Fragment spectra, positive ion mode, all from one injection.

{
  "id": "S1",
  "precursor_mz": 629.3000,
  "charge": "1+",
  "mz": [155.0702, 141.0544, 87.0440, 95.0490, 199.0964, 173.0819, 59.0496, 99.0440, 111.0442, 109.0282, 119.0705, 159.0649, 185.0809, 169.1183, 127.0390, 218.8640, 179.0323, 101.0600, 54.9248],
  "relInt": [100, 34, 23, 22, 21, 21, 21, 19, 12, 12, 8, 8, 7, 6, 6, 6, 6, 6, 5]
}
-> Best ion formula, uncertain: C27H49O16+. This ion alone may not settle the call. It comes off at 5.6 min.
Assigned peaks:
  59.0496 = C3H7O+
  87.0440 = C4H7O2+
  95.0490 = C6H7O+
  99.0440 = C5H7O2+
  101.0600 = C5H9O2+
  109.0282 = C6H5O2+
  111.0442 = C6H7O2+
  119.0705 = C5H11O3+
  127.0390 = C6H7O3+
  141.0544 = C7H9O3+
  155.0702 = C8H11O3+
  159.0649 = C7H11O4+
  185.0809 = C9H13O4+
  199.0964 = C10H15O4+

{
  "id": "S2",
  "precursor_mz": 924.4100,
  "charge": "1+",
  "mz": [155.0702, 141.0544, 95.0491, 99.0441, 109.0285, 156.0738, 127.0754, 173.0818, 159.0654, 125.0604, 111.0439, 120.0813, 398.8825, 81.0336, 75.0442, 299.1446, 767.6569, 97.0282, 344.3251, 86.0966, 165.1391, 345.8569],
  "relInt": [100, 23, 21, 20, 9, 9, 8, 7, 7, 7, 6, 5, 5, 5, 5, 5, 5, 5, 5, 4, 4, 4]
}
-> Low-mass fragments fit 159.0654 C7H11O4+, 155.0702 C8H11O3+, 127.0754 C7H11O2+, 125.0604 C7H9O2+, 120.0813 C8H10N+, 111.0439 C6H7O2+, 109.0285 C6H5O2+, 99.0441 C5H7O2+, 95.0491 C6H7O+, 81.0336 C5H5O+, 75.0442 C3H7O2+. It comes off at 5.6 min.

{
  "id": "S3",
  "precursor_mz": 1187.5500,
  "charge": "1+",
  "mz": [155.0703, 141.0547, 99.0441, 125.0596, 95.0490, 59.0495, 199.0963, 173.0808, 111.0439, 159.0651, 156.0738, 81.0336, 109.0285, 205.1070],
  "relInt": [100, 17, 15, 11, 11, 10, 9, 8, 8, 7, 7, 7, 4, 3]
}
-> Low-mass fragments fit 155.0703 C8H11O3+, 141.0547 C7H9O3+, 125.0596 C7H9O2+, 99.0441 C5H7O2+, 95.0490 C6H7O+, 81.0336 C5H5O+, 59.0495 C3H7O+. It comes off at 5.6 min.

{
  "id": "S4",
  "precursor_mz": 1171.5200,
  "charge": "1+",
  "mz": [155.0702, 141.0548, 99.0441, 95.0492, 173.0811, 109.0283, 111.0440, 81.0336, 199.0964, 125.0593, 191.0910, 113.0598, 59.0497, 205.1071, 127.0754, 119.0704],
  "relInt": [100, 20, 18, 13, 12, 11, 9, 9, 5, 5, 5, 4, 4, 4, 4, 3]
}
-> Low-mass fragments fit 155.0702 C8H11O3+, 141.0548 C7H9O3+, 111.0440 C6H7O2+, 109.0283 C6H5O2+, 99.0441 C5H7O2+, 95.0492 C6H7O+, 81.0336 C5H5O+. It comes off at 5.7 min.

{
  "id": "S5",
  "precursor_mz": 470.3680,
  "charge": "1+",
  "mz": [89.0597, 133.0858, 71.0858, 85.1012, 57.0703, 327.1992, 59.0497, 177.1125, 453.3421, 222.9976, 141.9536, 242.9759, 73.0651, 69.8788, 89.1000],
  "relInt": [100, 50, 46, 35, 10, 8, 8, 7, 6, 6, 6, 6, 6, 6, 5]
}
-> Tentatively CCCCCCCCCOCCOCCOCCOCCOCCOCCOCCO or a related isomer (C23H48O8, [M+NH4]+). Class: Organooxygen compounds. It comes off at 5.7 min.
Assigned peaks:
  57.0703 = C4H9+
  59.0497 = C3H7O+
  71.0858 = C5H11+
  73.0651 = C4H9O+
  85.1012 = C6H13+
  89.0597 = C4H9O2+
  133.0858 = C6H13O3+
  177.1125 = C8H17O4+
  453.3421 = C23H49O8+ loss of NH3
Chance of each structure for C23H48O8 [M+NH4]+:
  CCCCCCCCCOCCOCCOCCOCCOCCOCCOCCO 41%
  CCC(C)CCCCCOCCOCCOCCOCCOCCOCCOCCO (in silico) 3%
  CC(C)CCCCCCOCCOCCOCCOCCOCCOCCOCCO (in silico) 3%
  none of these 53%

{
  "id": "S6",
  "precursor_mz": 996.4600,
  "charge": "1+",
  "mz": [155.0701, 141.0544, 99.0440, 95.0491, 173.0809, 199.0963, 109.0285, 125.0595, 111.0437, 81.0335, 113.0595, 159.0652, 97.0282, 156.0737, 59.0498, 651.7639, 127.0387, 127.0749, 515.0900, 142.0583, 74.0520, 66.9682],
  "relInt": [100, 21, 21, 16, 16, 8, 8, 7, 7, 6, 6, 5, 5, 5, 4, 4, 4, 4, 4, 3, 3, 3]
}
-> Low-mass fragments fit 155.0701 C8H11O3+, 141.0544 C7H9O3+, 125.0595 C7H9O2+, 109.0285 C6H5O2+, 99.0440 C5H7O2+, 97.0282 C5H5O2+, 95.0491 C6H7O+, 81.0335 C5H5O+. It comes off at 5.7 min.

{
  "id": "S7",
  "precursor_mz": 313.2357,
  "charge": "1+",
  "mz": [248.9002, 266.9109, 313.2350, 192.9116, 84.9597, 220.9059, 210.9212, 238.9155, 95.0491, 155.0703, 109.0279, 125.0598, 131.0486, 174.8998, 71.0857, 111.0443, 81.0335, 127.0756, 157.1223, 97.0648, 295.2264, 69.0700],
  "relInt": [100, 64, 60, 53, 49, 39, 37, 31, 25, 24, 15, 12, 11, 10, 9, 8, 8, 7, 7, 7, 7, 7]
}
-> Low-mass fragments fit 157.1223 C9H17O2+, 155.0703 C8H11O3+, 127.0756 C7H11O2+, 125.0598 C7H9O2+, 111.0443 C6H7O2+, 97.0648 C6H9O+, 95.0491 C6H7O+, 81.0335 C5H5O+, 71.0857 C5H11+, 69.0700 C5H9+. It comes off at 5.7 min.

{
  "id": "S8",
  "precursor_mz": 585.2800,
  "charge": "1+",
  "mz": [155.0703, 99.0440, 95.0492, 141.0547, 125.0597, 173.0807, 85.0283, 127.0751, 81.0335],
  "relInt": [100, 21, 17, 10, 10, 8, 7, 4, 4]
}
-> Low-mass fragments fit 155.0703 C8H11O3+, 141.0547 C7H9O3+, 125.0597 C7H9O2+, 99.0440 C5H7O2+, 95.0492 C6H7O+, 85.0283 C4H5O2+. Candidate ion formulas, none certain: C31H41N2O9+ 0.25. It comes off at 5.7 min.

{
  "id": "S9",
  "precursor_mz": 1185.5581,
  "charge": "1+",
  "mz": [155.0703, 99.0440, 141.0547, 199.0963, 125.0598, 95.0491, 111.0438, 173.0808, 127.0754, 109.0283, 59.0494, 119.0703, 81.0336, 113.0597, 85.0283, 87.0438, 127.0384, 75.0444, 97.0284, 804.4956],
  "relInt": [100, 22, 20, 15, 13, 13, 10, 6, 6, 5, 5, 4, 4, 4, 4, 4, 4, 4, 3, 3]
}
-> Low-mass fragments fit 155.0703 C8H11O3+, 141.0547 C7H9O3+, 127.0754 C7H11O2+, 125.0598 C7H9O2+, 109.0283 C6H5O2+, 99.0440 C5H7O2+, 95.0491 C6H7O+. It comes off at 5.8 min.

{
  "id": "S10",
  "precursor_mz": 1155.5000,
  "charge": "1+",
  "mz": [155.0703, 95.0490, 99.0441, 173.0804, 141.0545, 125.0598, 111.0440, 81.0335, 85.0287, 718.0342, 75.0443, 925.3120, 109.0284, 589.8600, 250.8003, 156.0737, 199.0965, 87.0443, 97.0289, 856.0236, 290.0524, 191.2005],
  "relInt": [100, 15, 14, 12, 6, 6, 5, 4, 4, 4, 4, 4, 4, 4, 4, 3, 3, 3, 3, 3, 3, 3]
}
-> Low-mass fragments fit 155.0703 C8H11O3+, 141.0545 C7H9O3+, 125.0598 C7H9O2+, 99.0441 C5H7O2+, 95.0490 C6H7O+. It comes off at 5.9 min.

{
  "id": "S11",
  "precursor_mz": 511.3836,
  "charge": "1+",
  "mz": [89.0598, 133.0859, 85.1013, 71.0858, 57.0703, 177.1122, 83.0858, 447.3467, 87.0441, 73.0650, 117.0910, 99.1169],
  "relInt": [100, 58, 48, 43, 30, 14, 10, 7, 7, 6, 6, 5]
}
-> Tentatively CCCCCCCCCCOCCOCCOCCOCCOCCOCCOCCOCCO or a related isomer (C26H54O9, [M+H]+). Class: Organooxygen compounds. It comes off at 6.0 min.
Assigned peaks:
  57.0703 = C4H9+
  71.0858 = C5H11+
  73.0650 = C4H9O+
  83.0858 = C6H11+
  85.1013 = C6H13+
  87.0441 = C4H7O2+
  89.0598 = C4H9O2+
  99.1169 = C7H15+
  117.0910 = C6H13O2+
  133.0859 = C6H13O3+
  177.1122 = C8H17O4+
Chance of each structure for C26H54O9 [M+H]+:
  CCCCCCCCCCOCCOCCOCCOCCOCCOCCOCCOCCO 62%
  none of these 38%

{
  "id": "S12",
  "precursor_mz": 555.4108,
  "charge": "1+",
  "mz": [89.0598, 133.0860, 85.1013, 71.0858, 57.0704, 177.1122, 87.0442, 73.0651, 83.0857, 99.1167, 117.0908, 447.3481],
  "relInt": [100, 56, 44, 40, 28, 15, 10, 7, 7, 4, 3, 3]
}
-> Tentatively CCCCCCCCCCOCCOCCOCCOCCOCCOCCOCCOCCOCCO or a related isomer (C28H58O10, [M+H]+). Class: Organooxygen compounds. It comes off at 6.0 min.
Assigned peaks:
  57.0704 = C4H9+
  71.0858 = C5H11+
  73.0651 = C4H9O+
  83.0857 = C6H11+
  85.1013 = C6H13+
  87.0442 = C4H7O2+
  89.0598 = C4H9O2+
  133.0860 = C6H13O3+
  177.1122 = C8H17O4+
Chance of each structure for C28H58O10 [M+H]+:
  CCCCCCCCCCOCCOCCOCCOCCOCCOCCOCCOCCOCCO 53%
  CC(C)CCCCCCCOCCOCCOCCOCCOCCOCCOCCOCCOCCO 6%
  none of these 41%

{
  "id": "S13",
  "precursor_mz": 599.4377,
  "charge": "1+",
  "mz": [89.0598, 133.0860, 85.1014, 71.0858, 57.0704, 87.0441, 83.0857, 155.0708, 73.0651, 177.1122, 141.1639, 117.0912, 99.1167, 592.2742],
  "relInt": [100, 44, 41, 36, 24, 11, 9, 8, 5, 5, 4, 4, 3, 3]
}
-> Ion C30H63O11+, likely [M+H]+ of C30H62O11; structure open. A better scan would help confirm this. It comes off at 6.0 min.
Assigned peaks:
  57.0704 = C4H9+
  71.0858 = C5H11+
  73.0651 = C4H9O+
  83.0857 = C6H11+
  85.1014 = C6H13+
  87.0441 = C4H7O2+
  89.0598 = C4H9O2+
  133.0860 = C6H13O3+
  141.1639 = C10H21+
  155.0708 = C8H11O3+
  177.1122 = C8H17O4+
Chance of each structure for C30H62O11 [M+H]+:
  CCCCCCCCCCOCCOCCOCCOCCOCCOCCOCCOCCOCCOCCO 48%
  none of these 52%

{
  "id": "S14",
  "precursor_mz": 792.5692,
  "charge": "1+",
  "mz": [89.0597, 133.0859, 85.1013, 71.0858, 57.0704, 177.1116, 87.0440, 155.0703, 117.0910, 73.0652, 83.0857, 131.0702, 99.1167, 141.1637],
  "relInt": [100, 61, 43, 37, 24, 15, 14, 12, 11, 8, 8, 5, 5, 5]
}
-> [M+NH4]+ of C38H78O15; probably CCCCCCCCCCOCCOCCOCCOCCOCCOCCOCCOCCOCCOCCOCCOCCOCCOCCO or a near isomer. It comes off at 6.0 min.
Assigned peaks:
  57.0704 = C4H9+
  71.0858 = C5H11+
  73.0652 = C4H9O+
  83.0857 = C6H11+
  85.1013 = C6H13+
  87.0440 = C4H7O2+
  89.0597 = C4H9O2+
  99.1167 = C7H15+
  117.0910 = C6H13O2+
  131.0702 = C6H11O3+
  133.0859 = C6H13O3+
  141.1637 = C10H21+
  155.0703 = C8H11O3+
  177.1116 = C8H17O4+
Chance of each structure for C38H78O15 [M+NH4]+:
  CCCCCCCCCCOCCOCCOCCOCCOCCOCCOCCOCCOCCOCCOCCOCCOCCOCCO 71%
  none of these 29%

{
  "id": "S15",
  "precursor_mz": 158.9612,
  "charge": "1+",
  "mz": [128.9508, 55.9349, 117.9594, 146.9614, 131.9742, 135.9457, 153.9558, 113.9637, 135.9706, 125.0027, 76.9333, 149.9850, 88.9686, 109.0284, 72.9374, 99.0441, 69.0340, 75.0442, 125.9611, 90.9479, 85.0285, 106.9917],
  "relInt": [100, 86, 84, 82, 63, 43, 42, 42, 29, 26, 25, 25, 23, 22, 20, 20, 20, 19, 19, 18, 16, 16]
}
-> Likely inorganic or metal-containing ion. It comes off at 6.0 min.

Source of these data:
Source: Homo sapiens
Instrument: Q Exactive
Preparation in this study: Saliva dried, resuspended in 80% methanol-20% water, diluted 5x, injected in 50% MeOH; C18 reverse-phase UHPLC, Thermo Q Exactive, positive ESI, data-dependent MS/MS.
Time: 16:00 h
Material: saliva
Extract: 80% methanol
Title: SEED - Saliva Dataset
Keywords: saliva, human, SEED
Accession: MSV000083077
